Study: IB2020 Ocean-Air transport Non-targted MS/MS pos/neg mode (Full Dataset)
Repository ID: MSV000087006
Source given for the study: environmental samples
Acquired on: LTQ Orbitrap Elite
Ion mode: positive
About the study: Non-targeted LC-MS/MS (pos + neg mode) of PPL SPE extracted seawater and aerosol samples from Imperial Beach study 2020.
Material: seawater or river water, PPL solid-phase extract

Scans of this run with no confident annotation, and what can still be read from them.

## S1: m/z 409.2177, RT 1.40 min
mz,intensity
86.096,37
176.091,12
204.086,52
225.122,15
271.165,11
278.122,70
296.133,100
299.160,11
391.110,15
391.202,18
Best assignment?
Ion C17H33N2O9+, likely [M+H]+ of C17H32N2O9; structure open. Class: Carboxylic acids and derivatives.
Ranked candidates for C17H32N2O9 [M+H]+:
CCC(C)C(N)C(=O)NC(CCC(=O)OCC(O)CO)C(=O)OCC(O)CO (in silico): 0.09
CC(C)CC(N)C(=O)NC(CCC(=O)OCC(O)CO)C(=O)OCC(O)CO (in silico): 0.06
none of these: 0.85
Assigned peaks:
86.096 C5H12N+
176.091 C7H14NO4+
204.086 C8H14NO5+
271.165 C13H23N2O4+
278.122 C11H20NO7+
296.133 C11H22NO8+
299.160 C14H23N2O5+

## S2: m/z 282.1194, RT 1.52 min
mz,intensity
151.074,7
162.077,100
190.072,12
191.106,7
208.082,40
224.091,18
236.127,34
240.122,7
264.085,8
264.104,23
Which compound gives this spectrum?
Fragments with one fitting formula: 162.077 C7H8N5+.

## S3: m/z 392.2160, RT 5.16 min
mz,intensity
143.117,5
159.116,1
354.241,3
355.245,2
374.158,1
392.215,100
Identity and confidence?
Fragments with one fitting formula: 159.116 C12H15+, 143.117 C7H15N2O+.
